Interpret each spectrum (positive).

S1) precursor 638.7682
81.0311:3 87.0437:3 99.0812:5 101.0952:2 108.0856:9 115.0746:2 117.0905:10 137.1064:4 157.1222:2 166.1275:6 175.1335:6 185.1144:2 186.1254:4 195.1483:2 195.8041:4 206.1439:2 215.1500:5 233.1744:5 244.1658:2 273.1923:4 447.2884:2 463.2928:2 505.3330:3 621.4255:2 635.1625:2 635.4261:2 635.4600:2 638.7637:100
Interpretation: By mass alone: 157.1222 C9H17O2+, 137.1064 C8H13N2+, 87.0437 C4H7O2+. It comes off at 8.8 min.

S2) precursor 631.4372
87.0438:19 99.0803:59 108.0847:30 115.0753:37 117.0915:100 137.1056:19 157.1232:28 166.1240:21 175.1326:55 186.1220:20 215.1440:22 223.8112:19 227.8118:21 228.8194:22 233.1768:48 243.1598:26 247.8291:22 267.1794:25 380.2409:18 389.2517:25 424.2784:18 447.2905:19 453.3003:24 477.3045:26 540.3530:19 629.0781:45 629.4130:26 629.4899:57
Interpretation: By mass alone: 117.0915 C6H13O2+, 115.0753 C6H11O2+, 99.0803 C6H11O+, 87.0438 C4H7O2+. It comes off at 8.9 min.

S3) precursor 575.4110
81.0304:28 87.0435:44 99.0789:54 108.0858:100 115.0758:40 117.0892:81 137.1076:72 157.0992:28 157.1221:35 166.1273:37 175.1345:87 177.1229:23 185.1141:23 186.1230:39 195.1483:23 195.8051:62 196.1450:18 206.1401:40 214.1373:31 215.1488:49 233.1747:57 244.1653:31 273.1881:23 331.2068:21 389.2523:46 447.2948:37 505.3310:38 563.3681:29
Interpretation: By mass alone: 157.1221 C9H17O2+, 137.1076 C8H13N2+, 115.0758 C6H11O2+, 87.0435 C4H7O2+. It comes off at 8.8 min.

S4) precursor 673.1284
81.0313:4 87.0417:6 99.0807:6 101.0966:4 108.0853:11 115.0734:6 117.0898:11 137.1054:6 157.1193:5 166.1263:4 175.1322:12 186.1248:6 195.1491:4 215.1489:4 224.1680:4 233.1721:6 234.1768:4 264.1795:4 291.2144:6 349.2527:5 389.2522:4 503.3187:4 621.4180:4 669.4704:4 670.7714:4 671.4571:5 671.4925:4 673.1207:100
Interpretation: By mass alone: 101.0966 C6H13O+, 99.0807 C6H11O+. It comes off at 8.9 min.

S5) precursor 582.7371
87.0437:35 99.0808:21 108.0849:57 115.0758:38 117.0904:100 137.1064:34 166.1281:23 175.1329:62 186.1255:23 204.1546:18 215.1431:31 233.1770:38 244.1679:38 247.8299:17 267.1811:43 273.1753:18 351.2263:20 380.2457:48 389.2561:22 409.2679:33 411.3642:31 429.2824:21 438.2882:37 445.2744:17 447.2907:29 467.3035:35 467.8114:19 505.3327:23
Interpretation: By mass alone: 115.0758 C6H11O2+, 99.0808 C6H11O+, 87.0437 C4H7O2+. It comes off at 8.8 min.

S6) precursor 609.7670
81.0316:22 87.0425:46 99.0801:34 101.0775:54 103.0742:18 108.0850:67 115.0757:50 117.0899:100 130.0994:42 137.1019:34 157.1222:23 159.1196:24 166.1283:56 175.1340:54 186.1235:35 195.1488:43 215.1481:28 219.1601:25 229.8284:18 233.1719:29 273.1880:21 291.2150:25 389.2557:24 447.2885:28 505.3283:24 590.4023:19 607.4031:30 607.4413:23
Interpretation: By mass alone: 157.1222 C9H17O2+, 115.0757 C6H11O2+. It comes off at 8.9 min.

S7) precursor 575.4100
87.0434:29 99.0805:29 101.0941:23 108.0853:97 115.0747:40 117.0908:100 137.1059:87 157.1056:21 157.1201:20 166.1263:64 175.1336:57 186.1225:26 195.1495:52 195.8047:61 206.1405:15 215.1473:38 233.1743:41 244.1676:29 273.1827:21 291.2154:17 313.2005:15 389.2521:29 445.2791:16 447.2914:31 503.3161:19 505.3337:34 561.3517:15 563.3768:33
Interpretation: By mass alone: 117.0908 C6H13O2+, 99.0805 C6H11O+, 87.0434 C4H7O2+. It comes off at 8.8 min.

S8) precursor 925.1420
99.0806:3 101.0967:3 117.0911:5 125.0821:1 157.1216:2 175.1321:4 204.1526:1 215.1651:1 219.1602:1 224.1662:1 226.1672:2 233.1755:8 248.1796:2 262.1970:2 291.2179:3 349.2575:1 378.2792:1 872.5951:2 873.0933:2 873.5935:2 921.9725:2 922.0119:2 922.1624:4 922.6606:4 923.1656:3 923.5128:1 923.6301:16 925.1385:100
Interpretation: By mass alone: 125.0821 C5H9N4+, 117.0911 C6H13O2+, 101.0967 C6H13O+, 99.0806 C6H11O+. It comes off at 8.9 min.

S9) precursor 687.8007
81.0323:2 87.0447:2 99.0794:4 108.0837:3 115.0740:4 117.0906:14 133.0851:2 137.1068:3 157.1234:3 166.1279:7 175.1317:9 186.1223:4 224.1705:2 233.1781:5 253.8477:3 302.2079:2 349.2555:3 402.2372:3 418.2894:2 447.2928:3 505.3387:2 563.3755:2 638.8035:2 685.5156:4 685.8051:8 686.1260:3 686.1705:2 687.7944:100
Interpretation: By mass alone: 137.1068 C8H13N2+, 87.0447 C4H7O2+. It comes off at 8.9 min.

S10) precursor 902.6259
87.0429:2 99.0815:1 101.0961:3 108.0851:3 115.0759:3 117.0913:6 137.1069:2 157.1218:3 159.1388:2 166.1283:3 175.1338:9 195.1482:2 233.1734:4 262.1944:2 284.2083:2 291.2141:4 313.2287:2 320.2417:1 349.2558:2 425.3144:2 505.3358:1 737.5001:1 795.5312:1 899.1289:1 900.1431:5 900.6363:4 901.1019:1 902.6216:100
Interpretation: By mass alone: 137.1069 C8H13N2+, 117.0913 C6H13O2+, 115.0759 C6H11O2+, 101.0961 C6H13O+. It comes off at 8.9 min.

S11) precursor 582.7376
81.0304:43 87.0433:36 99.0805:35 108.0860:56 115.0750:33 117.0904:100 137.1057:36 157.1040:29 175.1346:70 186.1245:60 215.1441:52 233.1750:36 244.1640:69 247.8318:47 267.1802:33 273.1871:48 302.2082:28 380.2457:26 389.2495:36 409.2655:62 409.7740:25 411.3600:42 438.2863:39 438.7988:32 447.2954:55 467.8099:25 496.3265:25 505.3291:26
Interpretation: By mass alone: 99.0805 C6H11O+, 87.0433 C4H7O2+. It comes off at 8.8 min.

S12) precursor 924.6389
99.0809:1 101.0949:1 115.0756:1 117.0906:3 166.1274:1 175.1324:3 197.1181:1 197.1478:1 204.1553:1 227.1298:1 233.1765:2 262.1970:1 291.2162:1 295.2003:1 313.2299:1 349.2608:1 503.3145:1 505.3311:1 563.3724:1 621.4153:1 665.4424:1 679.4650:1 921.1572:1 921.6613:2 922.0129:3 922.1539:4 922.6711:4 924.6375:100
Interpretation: By mass alone: 115.0756 C6H11O2+, 99.0809 C6H11O+. It comes off at 8.9 min.

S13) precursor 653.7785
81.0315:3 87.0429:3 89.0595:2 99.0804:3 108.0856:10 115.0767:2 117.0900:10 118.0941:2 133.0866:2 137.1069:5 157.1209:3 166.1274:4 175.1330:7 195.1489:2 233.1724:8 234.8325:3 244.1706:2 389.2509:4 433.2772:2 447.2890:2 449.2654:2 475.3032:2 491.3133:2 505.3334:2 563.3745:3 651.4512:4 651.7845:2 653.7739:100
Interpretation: By mass alone: 137.1069 C8H13N2+, 99.0804 C6H11O+, 89.0595 C4H9O2+. Commonly read as 89.0595 (polyethylene glycol unit), though other structures fit. It comes off at 8.8 min.

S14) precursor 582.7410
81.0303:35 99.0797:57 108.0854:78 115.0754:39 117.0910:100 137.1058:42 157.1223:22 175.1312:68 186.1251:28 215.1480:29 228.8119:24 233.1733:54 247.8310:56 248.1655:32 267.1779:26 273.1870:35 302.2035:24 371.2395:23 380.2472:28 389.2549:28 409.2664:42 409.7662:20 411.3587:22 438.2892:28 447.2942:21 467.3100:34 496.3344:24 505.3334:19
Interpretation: By mass alone: 157.1223 C9H17O2+, 117.0910 C6H13O2+, 115.0754 C6H11O2+. It comes off at 8.8 min.

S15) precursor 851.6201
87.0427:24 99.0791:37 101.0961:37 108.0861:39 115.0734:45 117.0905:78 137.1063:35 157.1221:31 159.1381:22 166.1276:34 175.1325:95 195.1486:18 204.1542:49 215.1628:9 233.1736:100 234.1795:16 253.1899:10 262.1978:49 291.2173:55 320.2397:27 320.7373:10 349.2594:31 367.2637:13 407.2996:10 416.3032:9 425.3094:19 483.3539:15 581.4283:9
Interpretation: By mass alone: 159.1381 C9H19O2+, 157.1221 C9H17O2+, 101.0961 C6H13O+. It comes off at 8.8 min.

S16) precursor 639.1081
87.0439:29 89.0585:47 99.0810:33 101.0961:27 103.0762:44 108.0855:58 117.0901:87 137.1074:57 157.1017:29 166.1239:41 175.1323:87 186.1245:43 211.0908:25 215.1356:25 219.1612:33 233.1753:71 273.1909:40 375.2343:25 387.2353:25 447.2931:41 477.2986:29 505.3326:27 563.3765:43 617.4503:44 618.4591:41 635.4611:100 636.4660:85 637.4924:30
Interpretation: By mass alone: 157.1017 C12H13+, 137.1074 C8H13N2+, 101.0961 C6H13O+, 99.0810 C6H11O+, 87.0439 C4H7O2+. It comes off at 8.8 min.

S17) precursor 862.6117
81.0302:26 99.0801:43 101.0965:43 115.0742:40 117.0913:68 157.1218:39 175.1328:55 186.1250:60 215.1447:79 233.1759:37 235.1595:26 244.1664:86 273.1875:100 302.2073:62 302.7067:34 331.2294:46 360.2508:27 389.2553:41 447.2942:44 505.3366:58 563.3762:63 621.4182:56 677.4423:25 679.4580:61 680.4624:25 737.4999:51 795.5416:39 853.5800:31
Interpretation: By mass alone: 117.0913 C6H13O2+, 101.0965 C6H13O+. It comes off at 8.8 min.

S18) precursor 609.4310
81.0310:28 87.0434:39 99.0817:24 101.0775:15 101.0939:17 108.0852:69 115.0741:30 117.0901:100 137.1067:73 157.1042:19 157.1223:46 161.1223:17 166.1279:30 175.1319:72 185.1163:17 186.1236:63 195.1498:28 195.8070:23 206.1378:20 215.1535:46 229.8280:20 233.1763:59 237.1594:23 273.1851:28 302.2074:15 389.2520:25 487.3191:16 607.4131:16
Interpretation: By mass alone: 157.1223 C9H17O2+, 137.1067 C8H13N2+, 87.0434 C4H7O2+. It comes off at 8.9 min.

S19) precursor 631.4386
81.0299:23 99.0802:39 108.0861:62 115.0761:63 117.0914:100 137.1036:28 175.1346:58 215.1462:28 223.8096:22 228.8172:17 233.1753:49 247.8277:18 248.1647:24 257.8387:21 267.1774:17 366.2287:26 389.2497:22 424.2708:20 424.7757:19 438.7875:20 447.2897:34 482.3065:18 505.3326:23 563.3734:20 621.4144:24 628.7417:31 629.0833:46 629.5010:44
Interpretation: By mass alone: 117.0914 C6H13O2+, 99.0802 C6H11O+. It comes off at 8.8 min.
